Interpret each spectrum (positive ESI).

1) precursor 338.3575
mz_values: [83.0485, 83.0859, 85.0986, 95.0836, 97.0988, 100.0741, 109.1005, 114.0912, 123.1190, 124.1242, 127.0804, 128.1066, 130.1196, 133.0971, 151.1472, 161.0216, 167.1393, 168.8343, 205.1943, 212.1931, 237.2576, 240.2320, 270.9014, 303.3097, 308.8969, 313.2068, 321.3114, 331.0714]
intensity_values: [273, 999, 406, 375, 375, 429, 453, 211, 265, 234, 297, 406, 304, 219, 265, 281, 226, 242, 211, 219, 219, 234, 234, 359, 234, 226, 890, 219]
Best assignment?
Low-mass fragments fit 109.1005 C8H13+, 83.0859 C6H11+. Formula: undetermined. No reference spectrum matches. Retention time: 253 s.

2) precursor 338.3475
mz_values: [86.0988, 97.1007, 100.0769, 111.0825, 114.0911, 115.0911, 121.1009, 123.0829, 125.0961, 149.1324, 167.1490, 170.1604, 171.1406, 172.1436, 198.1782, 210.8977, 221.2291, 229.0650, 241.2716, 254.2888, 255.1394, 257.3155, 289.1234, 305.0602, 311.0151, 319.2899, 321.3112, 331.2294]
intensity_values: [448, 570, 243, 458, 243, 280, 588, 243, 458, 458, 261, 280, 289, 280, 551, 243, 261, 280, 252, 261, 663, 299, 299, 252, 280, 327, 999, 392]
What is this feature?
Low-mass fragments fit 125.0961 C8H13O+, 121.1009 C9H13+, 97.1007 C7H13+. Formula: undetermined. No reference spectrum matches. Retention time: 262 s.

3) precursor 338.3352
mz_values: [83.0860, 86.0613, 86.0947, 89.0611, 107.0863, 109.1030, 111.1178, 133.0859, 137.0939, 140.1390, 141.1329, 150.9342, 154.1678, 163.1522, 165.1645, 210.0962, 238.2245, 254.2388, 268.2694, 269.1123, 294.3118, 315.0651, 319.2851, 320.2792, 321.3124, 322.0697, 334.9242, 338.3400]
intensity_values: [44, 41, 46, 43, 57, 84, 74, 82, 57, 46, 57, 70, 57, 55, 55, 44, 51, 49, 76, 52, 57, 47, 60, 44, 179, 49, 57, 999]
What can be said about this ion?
Low-mass fragments fit 133.0859 C6H13O3+, 107.0863 C8H11+, 83.0860 C6H11+. Formula: undetermined. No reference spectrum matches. Retention time: 248 s.

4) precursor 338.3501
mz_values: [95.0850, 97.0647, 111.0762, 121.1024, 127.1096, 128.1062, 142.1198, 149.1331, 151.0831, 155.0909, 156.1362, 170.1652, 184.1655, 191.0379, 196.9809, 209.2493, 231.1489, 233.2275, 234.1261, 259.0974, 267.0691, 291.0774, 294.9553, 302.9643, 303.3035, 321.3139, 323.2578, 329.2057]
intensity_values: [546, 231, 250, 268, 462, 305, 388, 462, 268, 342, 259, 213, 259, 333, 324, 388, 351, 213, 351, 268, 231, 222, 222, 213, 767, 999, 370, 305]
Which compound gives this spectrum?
Low-mass fragments fit 95.0850 C7H11+. Formula: undetermined. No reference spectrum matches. Retention time: 224 s.

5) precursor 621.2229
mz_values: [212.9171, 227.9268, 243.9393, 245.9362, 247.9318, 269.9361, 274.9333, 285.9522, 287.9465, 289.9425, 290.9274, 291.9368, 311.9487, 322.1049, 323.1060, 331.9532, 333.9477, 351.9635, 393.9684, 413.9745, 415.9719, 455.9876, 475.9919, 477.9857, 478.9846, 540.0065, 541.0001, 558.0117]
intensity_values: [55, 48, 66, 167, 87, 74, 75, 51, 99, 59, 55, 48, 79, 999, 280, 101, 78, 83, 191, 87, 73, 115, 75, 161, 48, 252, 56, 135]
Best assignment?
Best ion formula, uncertain: C34H34N2NaO8+. A better scan would help confirm this. Retention time: 283 s.

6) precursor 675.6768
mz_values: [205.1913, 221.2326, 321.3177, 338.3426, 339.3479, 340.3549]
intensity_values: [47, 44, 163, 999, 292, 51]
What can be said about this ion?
Best ion formula, uncertain: C44H87N2O2+. Retention time: 36 s.
Fragment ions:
- 205.1913 = C10H25N2O2+
- 338.3426 = C22H44NO+
- 340.3549 = C22H46NO+

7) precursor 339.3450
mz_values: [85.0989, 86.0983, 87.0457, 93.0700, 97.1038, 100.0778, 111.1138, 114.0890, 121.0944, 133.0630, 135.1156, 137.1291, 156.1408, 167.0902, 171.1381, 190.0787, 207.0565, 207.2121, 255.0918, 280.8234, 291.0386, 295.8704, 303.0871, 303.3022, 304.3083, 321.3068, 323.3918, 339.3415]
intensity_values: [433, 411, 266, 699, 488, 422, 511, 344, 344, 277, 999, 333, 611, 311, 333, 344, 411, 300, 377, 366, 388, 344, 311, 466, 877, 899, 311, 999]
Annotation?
Mass differences fit H2O + NH3 to 304.3083. Low-mass fragments fit 93.0700 C7H9+. Formula: undetermined. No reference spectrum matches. Retention time: 240 s.

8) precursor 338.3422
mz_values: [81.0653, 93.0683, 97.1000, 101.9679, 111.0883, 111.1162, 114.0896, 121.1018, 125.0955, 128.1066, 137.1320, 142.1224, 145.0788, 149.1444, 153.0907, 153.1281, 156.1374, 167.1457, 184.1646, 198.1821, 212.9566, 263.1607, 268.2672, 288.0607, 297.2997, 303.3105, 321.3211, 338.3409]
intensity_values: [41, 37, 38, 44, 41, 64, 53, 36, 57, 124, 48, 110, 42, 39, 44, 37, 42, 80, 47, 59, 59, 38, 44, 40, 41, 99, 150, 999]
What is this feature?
Best ion formula, uncertain: C22H44NO+. Retention time: 267 s.

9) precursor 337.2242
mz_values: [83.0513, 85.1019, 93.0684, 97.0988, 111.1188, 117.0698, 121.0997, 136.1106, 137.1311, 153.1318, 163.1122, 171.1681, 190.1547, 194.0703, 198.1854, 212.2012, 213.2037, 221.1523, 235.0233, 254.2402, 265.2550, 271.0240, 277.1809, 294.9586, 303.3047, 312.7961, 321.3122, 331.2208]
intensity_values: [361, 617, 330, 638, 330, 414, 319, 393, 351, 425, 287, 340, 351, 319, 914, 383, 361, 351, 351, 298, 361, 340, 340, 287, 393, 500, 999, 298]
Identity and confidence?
Low-mass fragments fit 163.1122 C11H15O+, 117.0698 C9H9+, 85.1019 C6H13+. Formula: undetermined. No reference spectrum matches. Retention time: 242 s.

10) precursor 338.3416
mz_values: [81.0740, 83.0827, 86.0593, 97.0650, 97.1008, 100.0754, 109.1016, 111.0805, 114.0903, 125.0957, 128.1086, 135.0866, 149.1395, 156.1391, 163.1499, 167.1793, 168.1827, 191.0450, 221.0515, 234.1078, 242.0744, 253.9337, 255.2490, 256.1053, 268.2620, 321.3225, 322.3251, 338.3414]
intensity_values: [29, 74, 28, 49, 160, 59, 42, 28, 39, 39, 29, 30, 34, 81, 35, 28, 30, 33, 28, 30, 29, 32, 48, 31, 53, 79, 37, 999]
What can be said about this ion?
Best ion formula, uncertain: C22H44NO+. Retention time: 35 s.

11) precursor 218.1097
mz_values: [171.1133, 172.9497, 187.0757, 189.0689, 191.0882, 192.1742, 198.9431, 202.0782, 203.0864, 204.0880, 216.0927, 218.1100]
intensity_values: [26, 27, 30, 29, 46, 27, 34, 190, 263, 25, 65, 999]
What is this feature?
Likely metal adduct ion. Retention time: 260 s.

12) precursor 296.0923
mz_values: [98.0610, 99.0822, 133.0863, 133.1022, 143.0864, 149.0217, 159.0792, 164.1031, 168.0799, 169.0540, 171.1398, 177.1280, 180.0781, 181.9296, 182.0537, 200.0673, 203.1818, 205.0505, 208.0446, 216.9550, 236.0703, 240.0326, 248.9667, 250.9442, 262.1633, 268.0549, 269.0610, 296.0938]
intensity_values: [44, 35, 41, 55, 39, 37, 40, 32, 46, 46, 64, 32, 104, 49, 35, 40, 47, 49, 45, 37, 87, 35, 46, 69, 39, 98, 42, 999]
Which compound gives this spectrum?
Mass differences fit C2H4O2 to 236.0703. Low-mass fragments fit 133.0863 C6H13O3+. Formula: undetermined. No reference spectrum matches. Retention time: 34 s.

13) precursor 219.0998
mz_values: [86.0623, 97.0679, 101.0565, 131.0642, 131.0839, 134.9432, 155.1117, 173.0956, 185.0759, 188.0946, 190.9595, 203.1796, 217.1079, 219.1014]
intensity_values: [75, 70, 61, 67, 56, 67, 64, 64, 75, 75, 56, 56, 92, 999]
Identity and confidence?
Best ion formula, uncertain: C13H15O3+. A better scan would help confirm this. Retention time: 175 s.

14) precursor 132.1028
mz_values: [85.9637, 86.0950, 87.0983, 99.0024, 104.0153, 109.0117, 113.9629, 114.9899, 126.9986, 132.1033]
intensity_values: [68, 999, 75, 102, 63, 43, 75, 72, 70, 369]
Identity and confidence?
Best ion formula, uncertain: C6H14NO2+. A better scan would help confirm this. Retention time: 131 s.

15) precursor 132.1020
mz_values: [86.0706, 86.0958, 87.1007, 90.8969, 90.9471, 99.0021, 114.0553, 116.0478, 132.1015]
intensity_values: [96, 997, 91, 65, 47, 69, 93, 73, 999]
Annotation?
Likely formula C6H13NO2 ([M+H]+, ion C6H14NO2+). Class: Carboxylic acids and derivatives. A better scan would help confirm this. Retention time: 235 s.
Fragment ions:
- 86.0958 = C5H12N+ loss of CH2O2
- 132.1015 = C6H14NO2+ precursor
Ranked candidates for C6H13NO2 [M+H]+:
- 47% Leucine, CC(C)CC(N)C(=O)O
- 6% Isoleucine, CCC(C)C(N)C(=O)O
- 47% not listed

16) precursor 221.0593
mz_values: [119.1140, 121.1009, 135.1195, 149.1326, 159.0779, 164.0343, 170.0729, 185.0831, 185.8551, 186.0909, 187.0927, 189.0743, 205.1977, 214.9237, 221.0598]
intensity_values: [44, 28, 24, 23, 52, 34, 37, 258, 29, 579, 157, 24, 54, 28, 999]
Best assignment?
Best ion formula, uncertain: C10H10ClN4+. This spectrum alone may not be enough to confirm it. Retention time: 33 s.

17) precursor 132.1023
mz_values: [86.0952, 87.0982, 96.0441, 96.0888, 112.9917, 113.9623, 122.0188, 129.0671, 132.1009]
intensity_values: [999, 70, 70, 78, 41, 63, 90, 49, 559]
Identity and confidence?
Composition C6H14NO2+; not identified further. A better scan would help confirm this. Retention time: 182 s.

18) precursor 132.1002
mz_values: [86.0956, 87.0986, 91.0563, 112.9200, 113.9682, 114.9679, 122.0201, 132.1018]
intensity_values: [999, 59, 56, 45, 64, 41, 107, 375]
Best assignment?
Mass differences fit CH2O2 to 86.0956. Low-mass fragments fit 86.0956 C5H12N+. Formula: undetermined. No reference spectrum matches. Retention time: 210 s.

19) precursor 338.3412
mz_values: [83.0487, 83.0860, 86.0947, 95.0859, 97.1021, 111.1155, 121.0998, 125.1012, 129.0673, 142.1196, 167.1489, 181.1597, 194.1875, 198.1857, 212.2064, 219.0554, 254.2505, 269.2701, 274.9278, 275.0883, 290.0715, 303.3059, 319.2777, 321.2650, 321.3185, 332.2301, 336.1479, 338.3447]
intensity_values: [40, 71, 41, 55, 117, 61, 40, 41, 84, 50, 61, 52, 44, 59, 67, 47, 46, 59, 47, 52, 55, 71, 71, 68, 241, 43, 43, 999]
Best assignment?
Low-mass fragments fit 95.0859 C7H11+, 83.0860 C6H11+. Formula: undetermined. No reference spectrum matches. Retention time: 222 s.

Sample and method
Study organism: Homo sapiens
Mass spectrometer: maXis
Preparation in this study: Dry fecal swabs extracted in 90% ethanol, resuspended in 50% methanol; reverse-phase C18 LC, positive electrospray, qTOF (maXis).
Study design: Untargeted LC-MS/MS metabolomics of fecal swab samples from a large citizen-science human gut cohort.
Dataset: AmericanGut3K dataset
